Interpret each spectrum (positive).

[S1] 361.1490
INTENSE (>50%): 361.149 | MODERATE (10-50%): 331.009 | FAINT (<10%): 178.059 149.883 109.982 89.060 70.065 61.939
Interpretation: Fragments with one fitting formula: 89.060 C4H9O2+, 70.065 C4H8N+. Possible markers: 89.060 (polyethylene glycol unit), 70.065 (proline immonium). tR 3.2 min.

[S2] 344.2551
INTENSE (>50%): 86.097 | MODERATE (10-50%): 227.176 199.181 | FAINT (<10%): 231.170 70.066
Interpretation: Tentatively Leu-Ile-Val, CCC(C)C(NC(=O)C(N)CC(C)C)C(=O)NC(C(=O)O)C(C)C or a related isomer (C17H33N3O4, [M+H]+). tR 2.7 min.
Structure candidates for C17H33N3O4 [M+H]+, most likely first: Ile-Ile-Val, CCC(C)C(N)C(=O)NC(C(=O)NC(C(=O)O)C(C)C)C(C)CC, p=0.18; Leu-Ile-Val, CCC(C)C(NC(=O)C(N)CC(C)C)C(=O)NC(C(=O)O)C(C)C, p=0.07; Ile-Leu-Val, CCC(C)C(N)C(=O)NC(CC(C)C)C(=O)NC(C(=O)O)C(C)C, p=0.07; Leu-Leu-Val, CC(C)CC(N)C(=O)NC(CC(C)C)C(=O)NC(C(=O)O)C(C)C, p=0.05; something else, p=0.63

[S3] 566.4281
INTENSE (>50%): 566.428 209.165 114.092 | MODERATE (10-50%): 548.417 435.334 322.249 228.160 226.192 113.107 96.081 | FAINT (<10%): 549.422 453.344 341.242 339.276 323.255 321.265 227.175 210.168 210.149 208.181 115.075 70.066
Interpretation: Losses from the precursor: H2O to 548.417. [M+H]+ of C30H55N5O5; best candidate, uncertain: O=C1CCCCCNC(=O)CCCCCNC(=O)CCCCCNC(=O)CCCCCNC(=O)CCCCCN1. tR 3.1 min.
Structure candidates for C30H55N5O5 [M+H]+, most likely first: O=C1CCCCCNC(=O)CCCCCNC(=O)CCCCCNC(=O)CCCCCNC(=O)CCCCCN1, p=0.58; something else, p=0.42

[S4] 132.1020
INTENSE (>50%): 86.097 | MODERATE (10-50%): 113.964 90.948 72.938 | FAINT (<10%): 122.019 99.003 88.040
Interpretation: Losses from the precursor: CH2O2 to 86.097. Tentatively Isoleucine, CCC(C)C(N)C(=O)O or a related isomer (C6H13NO2, [M+H]+). Class: Carboxylic acids and derivatives. tR 3.1 min.
Structure candidates for C6H13NO2 [M+H]+, most likely first: Isoleucine, CCC(C)C(N)C(=O)O, p=0.60; Leucine, CC(C)CC(N)C(=O)O, p=0.06; something else, p=0.34

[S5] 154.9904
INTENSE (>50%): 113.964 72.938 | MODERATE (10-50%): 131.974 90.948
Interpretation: Likely inorganic or metal-containing ion. tR 2.9 min.

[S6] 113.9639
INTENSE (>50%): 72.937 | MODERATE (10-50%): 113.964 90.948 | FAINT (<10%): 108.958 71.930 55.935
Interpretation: Likely inorganic or metal-containing ion. tR 3.7 min.

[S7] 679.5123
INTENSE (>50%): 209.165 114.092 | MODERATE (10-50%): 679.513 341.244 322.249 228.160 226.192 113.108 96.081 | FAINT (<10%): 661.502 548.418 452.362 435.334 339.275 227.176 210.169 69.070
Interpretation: [M+H]+ of C36H66N6O6; best candidate, uncertain: O=C1CCCCCNC(=O)CCCCCNC(=O)CCCCCNC(=O)CCCCCNC(=O)CCCCCNC(=O)CCCCCN1. This scan alone may not settle the call. tR 3.3 min.
Structure candidates for C36H66N6O6 [M+H]+, most likely first: O=C1CCCCCNC(=O)CCCCCNC(=O)CCCCCNC(=O)CCCCCNC(=O)CCCCCNC(=O)CCCCCN1, p=0.69; something else, p=0.31

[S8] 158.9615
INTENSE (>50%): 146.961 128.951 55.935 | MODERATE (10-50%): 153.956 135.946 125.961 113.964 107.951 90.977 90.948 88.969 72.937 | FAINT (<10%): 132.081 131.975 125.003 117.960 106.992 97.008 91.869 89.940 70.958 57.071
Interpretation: Likely inorganic or metal-containing ion. tR 3.6 min.

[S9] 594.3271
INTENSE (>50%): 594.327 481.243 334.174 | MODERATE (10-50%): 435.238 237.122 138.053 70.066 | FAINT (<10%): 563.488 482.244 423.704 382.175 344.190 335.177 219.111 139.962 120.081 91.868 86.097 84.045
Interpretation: Tentatively CC(C)CC(NC(=O)C(Cc1ccccc1)NC(=O)C1CCCN1C(=O)C1CCCN1C(=O)C(N)C(C)C)C(=O)O or a related isomer (C30H45N5O6, [M+Na]+). Class: Polypeptides. tR 3.6 min.
Structure candidates for C30H45N5O6 [M+Na]+, most likely first: CC(C)CC(NC(=O)C(Cc1ccccc1)NC(=O)C1CCCN1C(=O)C1CCCN1C(=O)C(N)C(C)C)C(=O)O, p=0.37; CCC(C)C(NC(=O)C(Cc1ccccc1)NC(=O)C1CCCN1C(=O)C1CCCN1C(=O)C(N)C(C)C)C(=O)O (in silico), p=0.07; something else, p=0.56

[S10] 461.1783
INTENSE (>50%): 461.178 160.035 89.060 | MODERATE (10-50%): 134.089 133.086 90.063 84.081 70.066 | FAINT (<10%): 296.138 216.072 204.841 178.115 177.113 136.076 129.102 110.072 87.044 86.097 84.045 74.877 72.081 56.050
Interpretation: Fragments with one fitting formula: 133.086 C6H13O3+, 89.060 C4H9O2+, 84.081 C5H10N+. Possible markers: 133.086 (polyethylene glycol unit), 89.060 (polyethylene glycol unit), 84.081 (lysine or pipecolate immonium). tR 2.8 min.

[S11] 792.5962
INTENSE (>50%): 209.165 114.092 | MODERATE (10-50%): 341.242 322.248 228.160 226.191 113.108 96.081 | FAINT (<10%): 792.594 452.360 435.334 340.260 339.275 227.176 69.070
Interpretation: Fragments with one fitting formula: 114.092 C6H12NO+, 113.108 C6H13N2+, 96.081 C6H10N+. tR 3.5 min.

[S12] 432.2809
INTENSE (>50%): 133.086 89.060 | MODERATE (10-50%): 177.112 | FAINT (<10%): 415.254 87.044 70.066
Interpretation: [M+NH4]+ of C18H38O10, probably Nonaethylene glycol, OCCOCCOCCOCCOCCOCCOCCOCCOCCO. Class: Organooxygen compounds. tR 2.7 min.
Structure candidates for C18H38O10 [M+NH4]+, most likely first: Nonaethylene glycol, OCCOCCOCCOCCOCCOCCOCCOCCOCCO, p=0.88; something else, p=0.12

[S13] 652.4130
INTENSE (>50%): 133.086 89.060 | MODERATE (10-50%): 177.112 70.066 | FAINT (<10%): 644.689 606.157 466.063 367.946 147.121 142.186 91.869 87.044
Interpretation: [M+NH4]+ of C28H58O15, probably HO-PEG14-OH, OCCOCCOCCOCCOCCOCCOCCOCCOCCOCCOCCOCCOCCOCCO. Class: Organooxygen compounds. tR 3.1 min.
Structure candidates for C28H58O15 [M+NH4]+, most likely first: HO-PEG14-OH, OCCOCCOCCOCCOCCOCCOCCOCCOCCOCCOCCOCCOCCOCCO, p=0.84; something else, p=0.16

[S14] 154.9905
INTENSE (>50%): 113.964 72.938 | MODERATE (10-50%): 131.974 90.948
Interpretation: Likely inorganic or metal-containing ion. tR 3.7 min.

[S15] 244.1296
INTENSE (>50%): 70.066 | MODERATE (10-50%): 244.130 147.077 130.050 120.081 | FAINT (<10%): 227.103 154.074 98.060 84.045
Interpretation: Likely Pro-Gln, NC(=O)CCC(NC(=O)C1CCCN1)C(=O)O or a close isomer (C10H17N3O4, [M+H]+). Class: Carboxylic acids and derivatives. tR 2.9 min.
Structure candidates for C10H17N3O4 [M+H]+, most likely first: Pro-Gln, NC(=O)CCC(NC(=O)C1CCCN1)C(=O)O, p=0.49; something else, p=0.51

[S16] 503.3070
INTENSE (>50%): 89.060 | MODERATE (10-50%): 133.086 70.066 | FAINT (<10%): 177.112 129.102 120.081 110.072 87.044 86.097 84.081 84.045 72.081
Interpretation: Fragments with one fitting formula: 133.086 C6H13O3+, 89.060 C4H9O2+, 70.066 C4H8N+. Possible markers: 133.086 (polyethylene glycol unit), 89.060 (polyethylene glycol unit), 70.066 (proline immonium). tR 2.9 min.

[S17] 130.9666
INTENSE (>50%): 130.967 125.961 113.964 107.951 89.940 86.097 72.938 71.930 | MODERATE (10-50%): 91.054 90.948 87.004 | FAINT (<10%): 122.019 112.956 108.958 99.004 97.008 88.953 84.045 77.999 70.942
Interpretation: Likely iron adduct ion: FeC2H5NO2+. tR 2.9 min.

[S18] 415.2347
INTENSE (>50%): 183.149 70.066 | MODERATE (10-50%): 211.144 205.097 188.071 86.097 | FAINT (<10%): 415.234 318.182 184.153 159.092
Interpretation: Tentatively CCC(C)C(NC(=O)C1CCCN1)C(=O)NC(Cc1c[nH]c2ccccc12)C(=O)O or a related isomer (C22H30N4O4, [M+H]+). tR 3.3 min.
Structure candidates for C22H30N4O4 [M+H]+, most likely first: CC(C)CC(NC(=O)C1CCCN1)C(=O)NC(Cc1c[nH]c2ccccc12)C(=O)O, p=0.23; CCC(C)C(NC(=O)C1CCCN1)C(=O)NC(Cc1c[nH]c2ccccc12)C(=O)O, p=0.10; something else, p=0.67

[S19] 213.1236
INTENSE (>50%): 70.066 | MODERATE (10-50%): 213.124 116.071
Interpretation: Tentatively Pro-Pro, O=C(O)C1CCCN1C(=O)C1CCCN1 or a related isomer (C10H16N2O3, [M+H]+). Class: Carboxylic acids and derivatives. tR 3.5 min.
Structure candidates for C10H16N2O3 [M+H]+, most likely first: Pro-Pro, O=C(O)C1CCCN1C(=O)C1CCCN1, p=0.47; something else, p=0.53

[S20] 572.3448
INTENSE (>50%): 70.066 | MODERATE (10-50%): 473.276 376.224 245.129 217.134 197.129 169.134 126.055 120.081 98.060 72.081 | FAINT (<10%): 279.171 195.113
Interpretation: Tentatively CC(C)CC(NC(=O)C(Cc1ccccc1)NC(=O)C1CCCN1C(=O)C1CCCN1C(=O)C(N)C(C)C)C(=O)O or a related isomer (C30H45N5O6, [M+H]+). Class: Polypeptides. tR 3.5 min.
Structure candidates for C30H45N5O6 [M+H]+, most likely first: CC(C)CC(NC(=O)C(Cc1ccccc1)NC(=O)C1CCCN1C(=O)C1CCCN1C(=O)C(N)C(C)C)C(=O)O, p=0.62; something else, p=0.38

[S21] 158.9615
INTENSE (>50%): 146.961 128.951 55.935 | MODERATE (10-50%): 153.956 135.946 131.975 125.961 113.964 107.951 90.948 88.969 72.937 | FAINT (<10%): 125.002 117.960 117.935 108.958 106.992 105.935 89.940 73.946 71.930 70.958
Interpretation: Likely inorganic or metal-containing ion. tR 2.7 min.

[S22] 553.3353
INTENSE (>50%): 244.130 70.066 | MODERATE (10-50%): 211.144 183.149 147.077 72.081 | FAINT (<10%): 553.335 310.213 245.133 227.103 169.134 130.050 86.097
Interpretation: Tentatively CC(C)CC(N)C(=O)N1CCCC1C(=O)NC(C(=O)N1CCCC1C(=O)NC(CCC(N)=O)C(=O)O)C(C)C or a related isomer (C26H44N6O7, [M+H]+). tR 2.5 min.
Structure candidates for C26H44N6O7 [M+H]+, most likely first: CC(C)CC(N)C(=O)N1CCCC1C(=O)NC(C(=O)N1CCCC1C(=O)NC(CCC(N)=O)C(=O)O)C(C)C, p=0.55; something else, p=0.45

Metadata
Organism or sample type: Pseudomonas psychrophila
Instrument: Q Exactive
Preparation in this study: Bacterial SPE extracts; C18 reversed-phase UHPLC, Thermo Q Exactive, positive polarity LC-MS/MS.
Method: C18 RP, positive, Q Exactive
Project: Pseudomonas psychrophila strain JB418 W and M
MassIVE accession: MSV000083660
